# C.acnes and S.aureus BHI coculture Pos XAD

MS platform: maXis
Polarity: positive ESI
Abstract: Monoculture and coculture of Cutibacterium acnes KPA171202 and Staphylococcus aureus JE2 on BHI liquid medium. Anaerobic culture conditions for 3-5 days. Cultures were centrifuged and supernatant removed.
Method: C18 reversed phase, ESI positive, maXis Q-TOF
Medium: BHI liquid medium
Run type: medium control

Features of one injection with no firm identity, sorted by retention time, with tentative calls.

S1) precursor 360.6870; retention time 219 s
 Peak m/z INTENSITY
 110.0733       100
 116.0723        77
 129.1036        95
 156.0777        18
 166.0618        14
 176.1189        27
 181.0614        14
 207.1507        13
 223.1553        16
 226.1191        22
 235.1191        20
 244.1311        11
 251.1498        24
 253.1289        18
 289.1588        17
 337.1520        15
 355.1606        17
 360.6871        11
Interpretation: By mass alone: 156.0777 C6H10N3O2+, 129.1036 C6H13N2O+.

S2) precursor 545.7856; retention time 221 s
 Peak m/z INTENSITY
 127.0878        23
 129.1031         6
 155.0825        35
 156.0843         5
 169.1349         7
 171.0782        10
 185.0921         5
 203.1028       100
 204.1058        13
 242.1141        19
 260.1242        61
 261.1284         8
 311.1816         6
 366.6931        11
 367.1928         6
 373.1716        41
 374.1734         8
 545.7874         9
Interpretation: By mass alone: 169.1349 C9H17N2O+, 155.0825 C7H11N2O2+, 129.1031 C6H13N2O+, 127.0878 C6H11N2O+.

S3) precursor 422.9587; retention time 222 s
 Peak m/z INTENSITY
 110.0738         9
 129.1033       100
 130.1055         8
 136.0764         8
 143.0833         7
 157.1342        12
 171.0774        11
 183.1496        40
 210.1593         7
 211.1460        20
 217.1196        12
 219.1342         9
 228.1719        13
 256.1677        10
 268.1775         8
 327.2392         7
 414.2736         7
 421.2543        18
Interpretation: By mass alone: 171.0774 C7H11N2O3+, 157.1342 C8H17N2O+, 136.0764 C8H10NO+, 129.1033 C6H13N2O+.
